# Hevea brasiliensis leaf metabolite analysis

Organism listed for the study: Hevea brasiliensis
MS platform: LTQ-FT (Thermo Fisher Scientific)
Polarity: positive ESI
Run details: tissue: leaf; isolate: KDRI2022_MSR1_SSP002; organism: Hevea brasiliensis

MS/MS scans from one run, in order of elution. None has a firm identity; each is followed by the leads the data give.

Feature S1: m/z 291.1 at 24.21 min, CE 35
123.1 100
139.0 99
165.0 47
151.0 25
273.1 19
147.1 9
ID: Ion formula probably C15H15O6+. This spectrum alone may not be enough to confirm it.

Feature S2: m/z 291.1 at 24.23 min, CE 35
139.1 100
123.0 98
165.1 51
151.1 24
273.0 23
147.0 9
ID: Ion formula probably C15H15O6+. This spectrum alone may not be enough to confirm it.

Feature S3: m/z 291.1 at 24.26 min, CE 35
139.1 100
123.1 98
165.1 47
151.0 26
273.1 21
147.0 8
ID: Ion formula probably C15H15O6+. This spectrum alone may not be enough to confirm it.

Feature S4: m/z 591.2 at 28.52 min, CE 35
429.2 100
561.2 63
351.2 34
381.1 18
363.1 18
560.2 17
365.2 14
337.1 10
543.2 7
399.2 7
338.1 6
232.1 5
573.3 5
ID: Ion formula probably C27H36NaO13+. This spectrum alone may not be enough to confirm it. (p = 0.72)

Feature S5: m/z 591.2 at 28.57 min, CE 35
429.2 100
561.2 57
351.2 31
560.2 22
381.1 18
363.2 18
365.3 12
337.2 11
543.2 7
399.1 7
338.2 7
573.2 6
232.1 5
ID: Ion formula probably C27H36NaO13+. This spectrum alone may not be enough to confirm it.

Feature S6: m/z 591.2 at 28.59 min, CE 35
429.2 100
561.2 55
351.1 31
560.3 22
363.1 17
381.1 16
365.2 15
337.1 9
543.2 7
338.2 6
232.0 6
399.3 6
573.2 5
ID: Ion formula probably C27H36NaO13+. This spectrum alone may not be enough to confirm it. (p = 0.54)

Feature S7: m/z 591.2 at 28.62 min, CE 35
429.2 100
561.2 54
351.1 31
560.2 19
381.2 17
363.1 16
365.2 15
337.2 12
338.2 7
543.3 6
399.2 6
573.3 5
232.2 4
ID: Ion formula probably C27H36NaO13+. This spectrum alone may not be enough to confirm it. (p = 0.61).
Ranked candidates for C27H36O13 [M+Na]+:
COc1cc(C(=O)C(CO)Oc2c(OC)cc(CCCO)cc2OC)ccc1OC1OC(CO)C(O)C(O)C1O (in silico): 0.10
none of these: 0.90

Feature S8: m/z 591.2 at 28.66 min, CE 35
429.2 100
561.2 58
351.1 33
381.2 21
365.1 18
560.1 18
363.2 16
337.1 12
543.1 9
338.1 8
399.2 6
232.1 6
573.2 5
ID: Ion formula probably C27H36NaO13+. This spectrum alone may not be enough to confirm it. (p = 0.76)

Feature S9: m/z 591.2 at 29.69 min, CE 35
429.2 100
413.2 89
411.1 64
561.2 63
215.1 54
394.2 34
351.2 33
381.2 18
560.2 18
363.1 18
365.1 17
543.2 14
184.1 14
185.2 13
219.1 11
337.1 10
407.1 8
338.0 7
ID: Ion formula probably C27H36NaO13+. This spectrum alone may not be enough to confirm it. (p = 0.58).
Ranked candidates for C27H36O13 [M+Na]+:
Guaiacylglycerol beta-sinapyl ether 7-O-glucoside, COc1cc(C(OC2OC(CO)C(O)C(O)C2O)C(CO)Oc2c(OC)cc(C=CCO)cc2OC)ccc1O: 0.34
COc1cc(C=CCO)ccc1OC(CO)C(OC1OC(CO)C(O)C(O)C1O)c1cc(OC)c(O)c(OC)c1: 0.04
none of these: 0.62

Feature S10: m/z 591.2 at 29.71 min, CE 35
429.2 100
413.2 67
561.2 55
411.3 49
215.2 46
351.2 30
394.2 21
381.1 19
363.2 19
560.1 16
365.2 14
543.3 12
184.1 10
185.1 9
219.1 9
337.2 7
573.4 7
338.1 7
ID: Ion formula probably C27H36NaO13+. This spectrum alone may not be enough to confirm it.

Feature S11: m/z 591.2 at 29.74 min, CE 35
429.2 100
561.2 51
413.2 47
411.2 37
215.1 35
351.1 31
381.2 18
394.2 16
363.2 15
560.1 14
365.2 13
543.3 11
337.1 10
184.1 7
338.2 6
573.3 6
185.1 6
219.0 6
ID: Ion formula probably C27H36NaO13+. This spectrum alone may not be enough to confirm it. (p = 0.56).
Ranked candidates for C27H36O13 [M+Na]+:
COc1cc(C(=O)C(CO)Oc2c(OC)cc(CCCO)cc2OC)ccc1OC1OC(CO)C(O)C(O)C1O (in silico): 0.10
none of these: 0.90

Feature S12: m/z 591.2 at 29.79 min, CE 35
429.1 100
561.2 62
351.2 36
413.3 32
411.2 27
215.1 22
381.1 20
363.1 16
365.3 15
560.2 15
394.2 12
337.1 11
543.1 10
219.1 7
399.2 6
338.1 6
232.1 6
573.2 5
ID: Ion formula probably C27H36NaO13+. This spectrum alone may not be enough to confirm it.

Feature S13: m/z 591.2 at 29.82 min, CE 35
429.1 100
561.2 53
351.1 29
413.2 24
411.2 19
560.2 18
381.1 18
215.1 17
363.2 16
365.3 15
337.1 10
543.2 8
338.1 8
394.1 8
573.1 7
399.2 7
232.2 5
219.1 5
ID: Ion formula probably C27H36NaO13+. This spectrum alone may not be enough to confirm it. (p = 0.75)

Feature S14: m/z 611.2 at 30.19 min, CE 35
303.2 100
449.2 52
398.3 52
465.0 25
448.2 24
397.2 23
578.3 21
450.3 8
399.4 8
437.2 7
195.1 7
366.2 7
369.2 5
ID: Ion formula probably C27H31O16+. This spectrum alone may not be enough to confirm it.

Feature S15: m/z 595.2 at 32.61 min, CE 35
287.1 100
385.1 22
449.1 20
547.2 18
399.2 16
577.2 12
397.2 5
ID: Ion formula probably C27H31O15+. This spectrum alone may not be enough to confirm it. (p = 0.84)

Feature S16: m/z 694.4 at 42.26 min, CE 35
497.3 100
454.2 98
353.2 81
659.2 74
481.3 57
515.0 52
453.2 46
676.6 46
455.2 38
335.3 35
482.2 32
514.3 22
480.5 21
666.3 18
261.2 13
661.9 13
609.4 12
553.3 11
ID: Ion formula probably C33H60NO14+. This spectrum alone may not be enough to confirm it.
